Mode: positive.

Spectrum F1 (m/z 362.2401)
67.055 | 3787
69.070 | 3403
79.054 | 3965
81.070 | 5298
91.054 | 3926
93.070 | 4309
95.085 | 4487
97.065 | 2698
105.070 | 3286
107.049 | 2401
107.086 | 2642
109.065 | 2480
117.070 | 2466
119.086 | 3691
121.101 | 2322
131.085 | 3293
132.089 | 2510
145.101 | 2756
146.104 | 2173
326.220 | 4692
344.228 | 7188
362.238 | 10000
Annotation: Ion formula probably C22H33O4+. The selected precursor is its M+1 isotope peak. Retention time: 4.2 min.

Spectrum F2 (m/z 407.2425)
57.034 | 3637 "C3H5O+"
67.055 | 4716 "C5H7+"
79.054 | 6313 "C6H7+"
81.070 | 7126 "C6H9+"
91.054 | 4629 "C7H7+"
93.070 | 5850 "C7H9+"
95.085 | 4960 "C7H11+"
105.070 | 5562 "C8H9+"
107.049 | 6233 "C7H7O+"
109.065 | 5000 "C7H9O+"
119.085 | 4221 "C9H11+"
121.065 | 3894 "C8H9O+"
129.055 | 8925 "C6H9O3+"
131.086 | 3838 "C10H11+"
133.065 | 4502 "C9H9O+"
137.045 | 10000 "C4H9O5+"
137.059 | 4023 "C8H9O2+"
203.143 | 4252 "C14H19O+"
221.115 | 4295
297.185 | 3952 "C20H25O2+"
315.195 | 5618 "C20H27O3+ (loss of C3H8O3)"
407.247 | 5309 "C23H35O6+ (precursor)"
Annotation: Likely formula C23H34O6 ([M+H]+, ion C23H35O6+). Retention time: 4.2 min.

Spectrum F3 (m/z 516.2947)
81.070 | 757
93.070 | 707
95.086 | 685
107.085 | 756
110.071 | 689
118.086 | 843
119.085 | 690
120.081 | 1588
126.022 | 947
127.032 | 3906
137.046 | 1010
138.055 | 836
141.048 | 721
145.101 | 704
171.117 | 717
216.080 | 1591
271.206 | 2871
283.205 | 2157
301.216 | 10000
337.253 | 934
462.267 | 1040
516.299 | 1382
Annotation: By mass alone: 171.117 C13H15+, 145.101 C11H13+, 138.055 C7H8NO2+, 137.046 C5H5N4O+, 120.081 C8H10N+, 119.085 C9H11+, 118.086 C5H12NO2+, 110.071 C5H8N3+, 107.085 C8H11+, 95.086 C7H11+, 93.070 C7H9+, 81.070 C6H9+. Possible markers: 120.081 (phenylalanine immonium). Retention time: 4.2 min.

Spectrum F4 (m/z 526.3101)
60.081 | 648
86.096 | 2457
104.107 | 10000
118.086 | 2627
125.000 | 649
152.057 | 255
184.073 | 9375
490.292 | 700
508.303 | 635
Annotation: By mass alone: 118.086 C5H12NO2+, 104.107 C5H14NO+, 86.096 C5H12N+, 60.081 C3H10N+. Possible markers: 104.107 (choline). Ranked ion formulas (unconfirmed): C26H44N3O8+ (92% of fragment height). Retention time: 4.1 min.

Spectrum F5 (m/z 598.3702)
60.081 | 466 "C3H10N+"
86.096 | 1882 "C5H12N+"
104.107 | 8916 "C5H14NO+"
125.000 | 578 "C2H6O4P+"
184.073 | 10000 "C5H15NO4P+"
440.240 | 456 "C19H39NO8P+"
480.272 | 322
562.351 | 269
580.363 | 264
Annotation: Likely formula C28H56NO10P ([M+H]+, ion C28H57NO10P+). Likely class: Glycerophospholipids. Retention time: 4.2 min.

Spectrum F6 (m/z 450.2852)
70.065 | 787 "C4H8N+"
86.096 | 220
116.071 | 1179 "C5H10NO2+"
118.086 | 10000 "C5H12NO2+"
184.073 | 244
450.291 | 1129
Annotation: Ion formula probably C25H40NO6+. Retention time: 4.1 min.

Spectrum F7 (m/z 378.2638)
67.055 | 341 "C5H7+"
69.070 | 345 "C5H9+"
79.054 | 413 "C6H7+"
81.070 | 508 "C6H9+"
86.096 | 325 "C5H12N+"
91.054 | 355 "C7H7+"
93.070 | 499 "C7H9+"
105.070 | 336 "C8H9+"
107.085 | 420 "C8H11+"
109.065 | 518 "C7H9O+"
110.027 | 677
119.085 | 295 "C9H11+"
120.081 | 334 "C8H10N+"
131.086 | 356 "C10H11+"
138.091 | 682 "C8H12NO+"
149.096 | 366 "C10H13O+"
152.107 | 1359 "C9H14NO+"
184.073 | 298 "C9H12O4+•"
314.211 | 1410 "C20H28NO2+ (loss of C2H8O2)"
332.222 | 2441 "C20H30NO3+ (loss of C2H6O)"
342.212 | 377
378.265 | 10000 "C22H36NO4+ (precursor)"
Annotation: Ion formula probably C22H36NO4+. Retention time: 4.0 min.

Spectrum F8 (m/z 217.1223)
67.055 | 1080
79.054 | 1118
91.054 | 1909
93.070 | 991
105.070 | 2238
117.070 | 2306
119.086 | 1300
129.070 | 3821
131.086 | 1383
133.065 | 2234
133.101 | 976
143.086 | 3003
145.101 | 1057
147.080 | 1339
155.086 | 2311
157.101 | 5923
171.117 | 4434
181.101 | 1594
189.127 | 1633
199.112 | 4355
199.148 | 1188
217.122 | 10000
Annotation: Precursor loses H2O to 199.112, CO to 189.127, CH2O2 to 171.117, C2H4O2 to 157.101. By mass alone: 171.117 C13H15+, 157.101 C12H13+, 155.086 C12H11+, 145.101 C11H13+, 143.086 C11H11+, 133.101 C10H13+, 131.086 C10H11+, 129.070 C10H9+, 119.086 C9H11+, 117.070 C9H9+, 105.070 C8H9+, 93.070 C7H9+, 91.054 C7H7+, 79.054 C6H7+, 67.055 C5H7+. Possible markers: 91.054 (benzyl or tropylium). Retention time: 4.1 min.

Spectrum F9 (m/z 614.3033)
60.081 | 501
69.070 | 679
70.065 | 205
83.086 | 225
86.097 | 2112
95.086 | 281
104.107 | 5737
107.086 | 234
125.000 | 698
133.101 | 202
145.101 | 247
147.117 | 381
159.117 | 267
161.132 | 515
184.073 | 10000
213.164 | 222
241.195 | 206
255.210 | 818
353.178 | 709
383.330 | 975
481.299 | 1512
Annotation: By mass alone: 161.132 C12H17+, 104.107 C5H14NO+, 86.097 C5H12N+, 69.070 C5H9+, 60.081 C3H10N+. Possible markers: 104.107 (choline). Retention time: 4.2 min.

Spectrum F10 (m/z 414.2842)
67.055 | 3706 "C5H7+"
69.070 | 2250 "C5H9+"
70.065 | 3201 "C4H8N+"
79.054 | 3728 "C6H7+"
81.070 | 3850 "C6H9+"
84.081 | 3069 "C5H10N+"
86.096 | 3145 "C5H12N+"
91.054 | 2537 "C7H7+"
93.070 | 3171 "C7H9+"
95.049 | 2944 "C6H7O+"
95.086 | 3062 "C7H11+"
104.107 | 2778 "C5H14NO+"
105.070 | 3464 "C8H9+"
107.085 | 2917 "C8H11+"
109.064 | 2976 "C7H9O+"
118.086 | 10000 "C5H12NO2+"
121.065 | 2485 "C8H9O+"
129.070 | 2263 "C10H9+"
131.085 | 2686 "C10H11+"
137.045 | 2998 "C4H9O5+"
144.102 | 9146 "C7H14NO2+"
414.281 | 3101 "C22H40NO6+ (precursor)"
Annotation: Ion formula probably C22H40NO6+. This scan alone may not settle the call. Retention time: 4.2 min.

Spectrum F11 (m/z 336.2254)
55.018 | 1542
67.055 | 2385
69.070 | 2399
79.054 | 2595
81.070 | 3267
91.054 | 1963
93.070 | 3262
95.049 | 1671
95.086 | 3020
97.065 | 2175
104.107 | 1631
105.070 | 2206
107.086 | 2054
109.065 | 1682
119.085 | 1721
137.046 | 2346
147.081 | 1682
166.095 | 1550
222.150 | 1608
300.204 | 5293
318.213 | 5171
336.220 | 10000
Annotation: Precursor loses 2 H2O to 300.204. By mass alone: 119.085 C9H11+, 109.065 C7H9O+, 107.086 C8H11+, 105.070 C8H9+, 104.107 C5H14NO+, 97.065 C6H9O+, 95.086 C7H11+, 95.049 C6H7O+, 93.070 C7H9+, 91.054 C7H7+, 81.070 C6H9+, 79.054 C6H7+, 69.070 C5H9+, 67.055 C5H7+, 55.018 C3H3O+. Possible markers: 104.107 (choline), 91.054 (benzyl or tropylium). Retention time: 4.1 min.

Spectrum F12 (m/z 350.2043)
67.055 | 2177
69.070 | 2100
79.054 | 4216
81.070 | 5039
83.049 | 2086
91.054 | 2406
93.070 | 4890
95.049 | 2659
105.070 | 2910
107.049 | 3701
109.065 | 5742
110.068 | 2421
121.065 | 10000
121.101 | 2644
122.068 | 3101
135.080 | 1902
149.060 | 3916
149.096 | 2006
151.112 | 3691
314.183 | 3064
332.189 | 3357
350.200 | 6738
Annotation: Likely formula C20H28O5 ([M+H]+, ion C20H29O5+). The selected precursor is its M+1 isotope peak. Retention time: 4.3 min.

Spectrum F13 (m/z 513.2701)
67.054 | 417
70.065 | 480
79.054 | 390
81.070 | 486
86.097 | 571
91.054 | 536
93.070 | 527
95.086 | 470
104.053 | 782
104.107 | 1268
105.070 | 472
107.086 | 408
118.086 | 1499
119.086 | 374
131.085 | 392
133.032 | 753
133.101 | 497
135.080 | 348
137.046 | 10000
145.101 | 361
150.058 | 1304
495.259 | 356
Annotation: By mass alone: 137.046 C5H5N4O+, 118.086 C5H12NO2+, 104.107 C5H14NO+, 93.070 C7H9+, 91.054 C7H7+, 86.097 C5H12N+. Retention time: 4.0 min.

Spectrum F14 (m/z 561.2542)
69.070 | 6753 "C5H9+"
81.070 | 1475 "C6H9+"
83.086 | 1506 "C6H11+"
95.085 | 2357 "C7H11+"
105.070 | 1492 "C8H9+"
107.086 | 2211 "C8H11+"
109.101 | 1311 "C8H13+"
119.085 | 1182 "C9H11+"
121.101 | 1285 "C9H13+"
133.101 | 2573 "C10H13+"
135.117 | 1199 "C10H15+"
145.101 | 2174 "C11H13+"
147.117 | 3865 "C11H15+"
159.117 | 2489 "C12H15+"
161.132 | 10000 "C12H17+"
173.132 | 1155 "C13H17+"
213.163 | 1270 "C16H21+"
241.195 | 1550 "C18H25+"
255.211 | 4578 "C19H27+"
353.178 | 5464 "C19H29O4S+"
383.331 | 1214
463.287 | 1132 "C27H43O4S+ (loss of H2O4S)"
Annotation: Ion formula probably C27H45O8S2+. Likely class: Steroids and steroid derivatives. Retention time: 4.2 min.

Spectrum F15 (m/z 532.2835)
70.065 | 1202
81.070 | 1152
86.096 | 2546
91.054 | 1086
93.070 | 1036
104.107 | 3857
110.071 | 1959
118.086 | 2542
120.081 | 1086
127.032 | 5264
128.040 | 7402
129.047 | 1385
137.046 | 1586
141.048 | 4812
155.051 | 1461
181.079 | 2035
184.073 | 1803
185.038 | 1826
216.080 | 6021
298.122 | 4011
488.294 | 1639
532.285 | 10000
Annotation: Precursor loses CO2 to 488.294. By mass alone: 137.046 C5H5N4O+, 120.081 C8H10N+, 118.086 C5H12NO2+, 110.071 C5H8N3+, 104.107 C5H14NO+, 93.070 C7H9+, 91.054 C7H7+, 86.096 C5H12N+, 81.070 C6H9+, 70.065 C4H8N+. Possible markers: 110.071 (histidine immonium), 104.107 (choline), 70.065 (proline immonium). Ranked ion formulas (unconfirmed): C28H42N3O5S+ (92% of fragment height). Retention time: 4.1 min.

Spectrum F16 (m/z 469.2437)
67.055 | 253
70.065 | 1078 "C4H8N+"
79.054 | 310
81.070 | 296
86.096 | 688 "C5H12N+"
91.054 | 289
93.070 | 372
95.086 | 238
105.070 | 300
107.086 | 291
117.069 | 242
118.086 | 10000 "C5H12NO2+"
119.090 | 1877
131.085 | 305
137.046 | 7563 "C5H5N4O+"
149.096 | 513 "C10H13O+"
183.149 | 612 "C10H19N2O+"
211.144 | 535 "C11H19N2O2+"
433.220 | 323
451.234 | 342
Annotation: Ion formula probably C25H33N4O5+. This scan alone may not settle the call. Retention time: 4.0 min.

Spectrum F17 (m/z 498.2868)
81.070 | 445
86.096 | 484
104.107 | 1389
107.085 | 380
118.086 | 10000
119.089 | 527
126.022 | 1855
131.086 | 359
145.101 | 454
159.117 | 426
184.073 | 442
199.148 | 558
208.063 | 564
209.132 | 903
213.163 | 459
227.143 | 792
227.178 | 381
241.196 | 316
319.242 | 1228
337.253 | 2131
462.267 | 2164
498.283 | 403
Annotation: Precursor loses 2 H2O to 462.267. By mass alone: 118.086 C5H12NO2+, 104.107 C5H14NO+. Ranked ion formulas (unconfirmed): C26H44NO6S+ (100% of fragment height). Retention time: 4.2 min.

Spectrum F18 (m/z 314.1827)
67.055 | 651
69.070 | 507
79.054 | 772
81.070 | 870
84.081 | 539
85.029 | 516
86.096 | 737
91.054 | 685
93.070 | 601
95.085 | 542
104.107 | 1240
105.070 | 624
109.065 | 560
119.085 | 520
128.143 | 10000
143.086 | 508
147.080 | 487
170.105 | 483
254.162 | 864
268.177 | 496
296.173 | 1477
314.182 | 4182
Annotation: Ion formula probably C20H25O3+. The selected precursor is its M+1 isotope peak. Retention time: 4.0 min.

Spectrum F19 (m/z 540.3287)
60.081 | 461 "C3H10N+"
86.096 | 1852 "C5H12N+"
104.107 | 7695 "C5H14NO+"
118.086 | 406 "C5H12NO2+"
125.000 | 562 "C2H6O4P+"
184.073 | 10000 "C5H15NO4P+"
504.309 | 768 "C25H47NO7P+ (loss of 2 H2O)"
522.319 | 651 "C25H49NO8P+ (loss of H2O)"
Annotation: Likely formula C25H50NO9P ([M+H]+, ion C25H51NO9P+). Likely class: Glycerophospholipids. Retention time: 4.1 min.

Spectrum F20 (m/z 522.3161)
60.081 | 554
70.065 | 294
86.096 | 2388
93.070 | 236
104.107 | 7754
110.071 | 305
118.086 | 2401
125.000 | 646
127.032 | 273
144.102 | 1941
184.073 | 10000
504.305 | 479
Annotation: By mass alone: 144.102 C7H14NO2+, 118.086 C5H12NO2+, 104.107 C5H14NO+, 86.096 C5H12N+, 60.081 C3H10N+. Possible markers: 104.107 (choline). Ranked ion formulas (unconfirmed): C27H44N3O7+ (90% of fragment height). Retention time: 4.1 min.

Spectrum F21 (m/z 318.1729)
67.055 | 2253 "C5H7+"
79.054 | 1621 "C6H7+"
81.070 | 2905 "C6H9+"
93.070 | 1876 "C7H9+"
95.086 | 1763 "C7H11+"
97.011 | 1740 "C5H5S+"
109.101 | 2681 "C8H13+"
110.104 | 1824
119.085 | 1597 "C9H11+"
121.101 | 1655 "C9H13+"
145.101 | 1881 "C11H13+"
182.154 | 3821 "C11H20NO+"
214.181 | 1742 "C12H24NO2+"
223.115 | 1628 "C13H19OS+ (loss of C2H9NO3)"
240.142 | 4785 "C13H22NOS+ (loss of C2H6O3)"
258.152 | 2208 "C13H24NO2S+ (loss of C2H4O2)"
272.168 | 1851 "C14H26NO2S+ (loss of CH2O2)"
282.193 | 1719
286.147 | 2837 "C14H24NO3S+ (loss of CH4O)"
300.204 | 5107
301.147 | 2705 "C15H25O4S+ (loss of NH3)"
318.173 | 10000 "C15H28NO4S+ (precursor)"
Annotation: Likely formula C15H27NO4S ([M+H]+, ion C15H28NO4S+). Retention time: 4.2 min.
Chance of each structure for C15H27NO4S [M+H]+: COC(=O)CCCCCCCCCC1NC(C(=O)O)CS1 (in silico) (0.19) | O=C(O)CCCCCCCCCCC1NC(C(=O)O)CS1 (in silico) (0.03) | not listed (0.78)

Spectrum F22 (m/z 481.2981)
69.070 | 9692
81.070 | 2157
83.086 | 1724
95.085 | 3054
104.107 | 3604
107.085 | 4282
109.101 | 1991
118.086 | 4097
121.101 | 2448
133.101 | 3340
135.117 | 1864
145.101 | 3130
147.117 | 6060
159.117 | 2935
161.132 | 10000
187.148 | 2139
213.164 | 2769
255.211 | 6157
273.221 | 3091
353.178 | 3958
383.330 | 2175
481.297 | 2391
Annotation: By mass alone: 161.132 C12H17+, 159.117 C12H15+, 147.117 C11H15+, 145.101 C11H13+, 135.117 C10H15+, 133.101 C10H13+, 121.101 C9H13+, 118.086 C5H12NO2+, 109.101 C8H13+, 107.085 C8H11+, 104.107 C5H14NO+, 95.085 C7H11+, 83.086 C6H11+, 81.070 C6H9+, 69.070 C5H9+. Possible markers: 104.107 (choline). Retention time: 4.3 min.

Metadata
Source given for the study: environmental samples
Mass spectrometer: Q Exactive
Method: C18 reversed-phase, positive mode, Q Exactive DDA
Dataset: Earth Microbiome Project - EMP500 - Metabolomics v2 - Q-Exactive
